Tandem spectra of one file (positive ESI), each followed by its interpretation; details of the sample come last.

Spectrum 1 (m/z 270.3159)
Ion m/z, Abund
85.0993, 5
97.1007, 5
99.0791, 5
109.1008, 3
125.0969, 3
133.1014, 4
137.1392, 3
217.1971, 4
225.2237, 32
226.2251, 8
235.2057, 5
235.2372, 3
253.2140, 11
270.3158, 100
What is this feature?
Best ion formula, uncertain: C18H40N+. tR 5.4 min.

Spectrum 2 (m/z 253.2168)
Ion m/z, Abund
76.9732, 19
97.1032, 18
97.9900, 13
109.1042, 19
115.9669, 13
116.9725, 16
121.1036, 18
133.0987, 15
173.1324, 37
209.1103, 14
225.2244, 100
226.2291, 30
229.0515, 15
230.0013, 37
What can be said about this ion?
Best ion formula, uncertain: C16H29O2+. Some main peaks are unassigned, so the spectrum may be mixed. tR 5.5 min.

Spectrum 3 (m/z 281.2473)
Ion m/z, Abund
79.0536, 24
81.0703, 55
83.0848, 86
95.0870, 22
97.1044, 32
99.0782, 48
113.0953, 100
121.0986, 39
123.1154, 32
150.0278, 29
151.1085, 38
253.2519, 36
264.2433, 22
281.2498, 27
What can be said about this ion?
The ion is C18H33O2+. tR 5.6 min.

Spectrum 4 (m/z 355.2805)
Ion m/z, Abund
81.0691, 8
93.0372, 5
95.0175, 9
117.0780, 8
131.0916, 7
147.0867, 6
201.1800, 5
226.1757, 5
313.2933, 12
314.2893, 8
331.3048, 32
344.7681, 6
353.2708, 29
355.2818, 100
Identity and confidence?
By mass alone: 81.0691 C6H9+. tR 5.6 min.

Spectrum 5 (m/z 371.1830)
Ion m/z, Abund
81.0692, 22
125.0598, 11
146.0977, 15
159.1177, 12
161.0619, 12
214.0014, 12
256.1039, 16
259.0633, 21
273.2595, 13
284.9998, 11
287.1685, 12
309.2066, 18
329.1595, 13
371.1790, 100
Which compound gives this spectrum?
By mass alone: 159.1177 C12H15+, 81.0692 C6H9+. tR 5.7 min.

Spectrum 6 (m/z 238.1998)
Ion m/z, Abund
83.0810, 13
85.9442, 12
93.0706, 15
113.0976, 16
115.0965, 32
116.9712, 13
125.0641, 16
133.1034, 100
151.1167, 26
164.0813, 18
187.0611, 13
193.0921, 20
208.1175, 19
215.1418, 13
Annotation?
No annotation. tR 5.7 min.

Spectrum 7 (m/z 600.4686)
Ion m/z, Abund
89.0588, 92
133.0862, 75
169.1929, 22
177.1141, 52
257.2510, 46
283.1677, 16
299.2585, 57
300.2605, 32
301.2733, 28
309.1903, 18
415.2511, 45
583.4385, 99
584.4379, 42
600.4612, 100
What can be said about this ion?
By mass alone: 133.0862 C6H13O3+, 89.0588 C4H9O2+. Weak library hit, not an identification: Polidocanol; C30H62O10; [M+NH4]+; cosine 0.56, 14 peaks. tR 5.7 min.

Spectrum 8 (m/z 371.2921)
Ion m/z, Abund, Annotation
83.0855, 15, C6H11+
109.1015, 10, C8H13+
136.1134, 40, 
137.0963, 10, C9H13O+
137.1174, 9, 
155.1104, 19, 
164.1078, 14, C10H14NO+
182.1186, 59, C10H16NO2+ (C10H23NO2 lost)
200.1286, 100, C10H18NO3+ (C10H21NO lost)
219.0268, 12, 
243.1471, 19, 
244.1568, 13, 
268.2634, 10, C17H34NO+ (C3H5NO3 lost)
369.2775, 10, 
Best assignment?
Best ion formula, uncertain: C20H39N2O4+. (p = 0.83). tR 5.8 min.

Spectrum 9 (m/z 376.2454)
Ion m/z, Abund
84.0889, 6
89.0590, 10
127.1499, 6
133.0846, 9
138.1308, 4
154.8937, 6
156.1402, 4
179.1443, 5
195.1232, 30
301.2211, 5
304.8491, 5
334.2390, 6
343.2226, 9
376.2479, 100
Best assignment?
Best ion formula, uncertain: C20H35NNaO4+. This ion alone may not settle the call. tR 5.8 min.

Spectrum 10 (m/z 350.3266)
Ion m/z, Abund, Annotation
89.0436, 7, 
89.0597, 35, 
99.1249, 6, 
109.1037, 6, 
123.1197, 11, 
128.1513, 7, 
133.0848, 12, 
151.0965, 100, C6H15O4+ (C13H29N lost)
152.0993, 25, 
171.1242, 6, 
183.2087, 15, 
320.0941, 8, 
333.2989, 20, C19H41O4+ (NH3 lost)
336.7577, 6, 
Annotation?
Likely formula C19H40O4 ([M+NH4]+, ion C19H44NO4+). Class: Organooxygen compounds. (p = 0.84). tR 5.9 min.
Candidates for C19H40O4 [M+NH4]+, with the chance of each: 2-[2-(2-tridecoxyethoxy)ethoxy]ethanol, CCCCCCCCCCCCCOCCOCCOCCO (0.48); 2-[2-(2-tridecan-2-yloxyethoxy)ethoxy]ethanol, CCCCCCCCCCCC(C)OCCOCCOCCO (0.04); other (0.48)

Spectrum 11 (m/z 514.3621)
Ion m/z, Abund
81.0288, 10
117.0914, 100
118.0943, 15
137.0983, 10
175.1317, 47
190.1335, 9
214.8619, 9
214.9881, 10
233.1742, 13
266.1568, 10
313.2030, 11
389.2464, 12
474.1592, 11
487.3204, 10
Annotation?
By mass alone: 117.0914 C6H13O2+. tR 5.9 min.

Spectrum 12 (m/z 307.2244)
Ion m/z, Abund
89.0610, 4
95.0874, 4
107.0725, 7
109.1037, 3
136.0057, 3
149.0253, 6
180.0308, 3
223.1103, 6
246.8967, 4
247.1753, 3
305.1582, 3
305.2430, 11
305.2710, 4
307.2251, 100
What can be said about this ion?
The ion is C17H32NaO3+. This ion alone may not settle the call. tR 5.9 min.

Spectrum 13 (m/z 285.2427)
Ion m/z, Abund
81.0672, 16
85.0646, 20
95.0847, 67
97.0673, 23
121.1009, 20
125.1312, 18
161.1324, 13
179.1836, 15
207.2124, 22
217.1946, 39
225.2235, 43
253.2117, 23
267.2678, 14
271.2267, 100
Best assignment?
The ion is C17H33O3+. tR 5.9 min.

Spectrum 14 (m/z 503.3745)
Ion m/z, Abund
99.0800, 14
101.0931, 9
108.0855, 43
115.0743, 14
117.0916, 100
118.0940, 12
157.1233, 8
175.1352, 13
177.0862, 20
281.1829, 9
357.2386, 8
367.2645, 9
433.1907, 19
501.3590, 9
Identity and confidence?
By mass alone: 157.1233 C9H17O2+, 117.0916 C6H13O2+. tR 5.9 min.

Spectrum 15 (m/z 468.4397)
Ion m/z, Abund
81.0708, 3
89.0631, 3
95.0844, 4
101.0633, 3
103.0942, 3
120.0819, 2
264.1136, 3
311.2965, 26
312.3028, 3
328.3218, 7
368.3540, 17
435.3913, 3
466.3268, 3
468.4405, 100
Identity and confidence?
Best ion formula, uncertain: C29H58NO3+. This scan alone may not settle the call. tR 6.0 min.

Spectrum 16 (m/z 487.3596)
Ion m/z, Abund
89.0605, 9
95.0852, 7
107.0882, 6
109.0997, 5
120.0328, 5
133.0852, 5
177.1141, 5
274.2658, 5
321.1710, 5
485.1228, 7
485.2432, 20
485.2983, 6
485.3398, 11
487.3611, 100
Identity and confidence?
By mass alone: 95.0852 C7H11+, 89.0605 C4H9O2+. tR 6.0 min.

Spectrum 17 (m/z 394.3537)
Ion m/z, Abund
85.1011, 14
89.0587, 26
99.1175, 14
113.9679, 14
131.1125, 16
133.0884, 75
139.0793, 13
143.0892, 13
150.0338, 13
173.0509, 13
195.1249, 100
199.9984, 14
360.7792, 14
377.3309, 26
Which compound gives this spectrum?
By mass alone: 99.1175 C7H15+, 89.0587 C4H9O2+, 85.1011 C6H13+. tR 6.0 min.

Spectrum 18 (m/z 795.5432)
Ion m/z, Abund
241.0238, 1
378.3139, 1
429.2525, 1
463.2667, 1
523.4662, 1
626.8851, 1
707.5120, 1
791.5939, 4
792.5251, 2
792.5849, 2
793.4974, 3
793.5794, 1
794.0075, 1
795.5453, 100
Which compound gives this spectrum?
Unassigned. tR 6.0 min.

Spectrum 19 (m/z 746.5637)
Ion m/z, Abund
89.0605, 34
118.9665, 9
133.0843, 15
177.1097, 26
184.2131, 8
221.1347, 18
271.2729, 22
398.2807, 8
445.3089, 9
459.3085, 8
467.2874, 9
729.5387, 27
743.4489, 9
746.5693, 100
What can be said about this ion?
Losses from the precursor: NH3 to 729.5387. By mass alone: 89.0605 C4H9O2+. tR 6.1 min.

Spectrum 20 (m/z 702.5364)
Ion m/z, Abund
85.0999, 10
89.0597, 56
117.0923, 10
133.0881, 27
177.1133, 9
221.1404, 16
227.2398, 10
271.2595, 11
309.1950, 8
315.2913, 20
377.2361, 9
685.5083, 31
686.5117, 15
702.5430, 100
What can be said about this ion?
Losses from the precursor: NH3 to 685.5083. By mass alone: 89.0597 C4H9O2+. tR 6.1 min.

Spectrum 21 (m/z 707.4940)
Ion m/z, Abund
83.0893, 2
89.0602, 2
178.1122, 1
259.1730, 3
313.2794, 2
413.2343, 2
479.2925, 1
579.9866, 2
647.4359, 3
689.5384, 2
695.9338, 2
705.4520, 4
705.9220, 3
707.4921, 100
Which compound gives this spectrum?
Best ion formula, uncertain: C35H72NaO12+. This ion alone may not settle the call. tR 6.1 min.

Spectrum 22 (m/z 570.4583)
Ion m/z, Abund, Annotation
85.1012, 9, C6H13+
89.0600, 18, C4H9O2+
127.1458, 11, 
133.0850, 50, C6H13O3+
177.1148, 19, C11H15NO+•
271.2644, 21, C17H35O2+
311.2941, 40, C20H39O2+
368.3539, 46, 
369.3602, 16, 
371.2255, 18, C16H35O9+ (C13H29N lost)
553.4304, 55, C29H61O9+ (NH3 lost)
554.4340, 15, 
568.4609, 100, 
570.4568, 30, C29H64NO9+ precursor
What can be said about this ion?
Likely formula C29H60O9 ([M+NH4]+, ion C29H64NO9+). Class: Organooxygen compounds. This scan alone may not settle the call. (p = 0.89). tR 6.1 min.
Candidates for C29H60O9 [M+NH4]+, with the chance of each: CCCCCCCCCCCCCOCCOCCOCCOCCOCCOCCOCCOCCO (0.27); CC(C)CCCCCCCCCCOCCOCCOCCOCCOCCOCCOCCOCCO (0.06); other (0.67)

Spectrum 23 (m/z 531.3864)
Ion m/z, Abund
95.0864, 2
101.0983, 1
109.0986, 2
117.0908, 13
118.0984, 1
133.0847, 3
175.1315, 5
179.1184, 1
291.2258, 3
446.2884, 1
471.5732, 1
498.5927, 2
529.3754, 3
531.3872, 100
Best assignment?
Best ion formula, uncertain: C27H56NaO8+. This ion alone may not settle the call. tR 6.1 min.

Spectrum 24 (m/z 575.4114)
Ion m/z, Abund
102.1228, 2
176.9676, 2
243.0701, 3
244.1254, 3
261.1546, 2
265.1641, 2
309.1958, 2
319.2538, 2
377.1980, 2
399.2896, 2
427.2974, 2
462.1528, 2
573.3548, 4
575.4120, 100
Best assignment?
Best ion formula, uncertain: C29H60NaO9+. This ion alone may not settle the call. tR 6.1 min.

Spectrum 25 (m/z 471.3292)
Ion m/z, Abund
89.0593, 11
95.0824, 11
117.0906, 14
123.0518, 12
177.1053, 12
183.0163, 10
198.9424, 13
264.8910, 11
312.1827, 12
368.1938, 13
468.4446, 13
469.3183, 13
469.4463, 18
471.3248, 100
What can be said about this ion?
By mass alone: 89.0593 C4H9O2+. tR 6.2 min.

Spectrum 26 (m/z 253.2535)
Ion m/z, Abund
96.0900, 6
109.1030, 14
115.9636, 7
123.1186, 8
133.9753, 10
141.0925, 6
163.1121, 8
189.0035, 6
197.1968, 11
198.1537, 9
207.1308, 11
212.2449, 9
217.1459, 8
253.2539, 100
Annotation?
Best ion formula, uncertain: C17H33O+. Possibly formed in the source. tR 6.2 min.

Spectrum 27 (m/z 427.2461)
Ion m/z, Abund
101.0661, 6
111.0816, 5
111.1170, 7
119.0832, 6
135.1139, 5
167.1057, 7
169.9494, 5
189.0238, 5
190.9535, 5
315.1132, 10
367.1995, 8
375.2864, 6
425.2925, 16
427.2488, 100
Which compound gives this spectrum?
By mass alone: 111.1170 C8H15+. tR 6.3 min.

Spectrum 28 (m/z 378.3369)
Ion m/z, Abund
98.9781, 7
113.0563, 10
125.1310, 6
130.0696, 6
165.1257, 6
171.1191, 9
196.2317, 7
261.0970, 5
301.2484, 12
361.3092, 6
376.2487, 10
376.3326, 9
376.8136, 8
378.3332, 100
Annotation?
Best ion formula, uncertain: C22H45NNaO2+. This ion alone may not settle the call. tR 6.3 min.

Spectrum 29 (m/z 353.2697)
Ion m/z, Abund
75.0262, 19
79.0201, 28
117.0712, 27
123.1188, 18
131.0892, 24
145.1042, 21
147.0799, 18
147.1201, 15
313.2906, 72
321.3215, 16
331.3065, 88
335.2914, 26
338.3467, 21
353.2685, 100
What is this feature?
No confident match or formula. tR 6.4 min.

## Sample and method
Acquired on: maXis
Run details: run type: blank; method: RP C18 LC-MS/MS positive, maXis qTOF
Title: AMG 500 antibiotics 09222016
Keywords: Fecal, American Gut, antibiotic
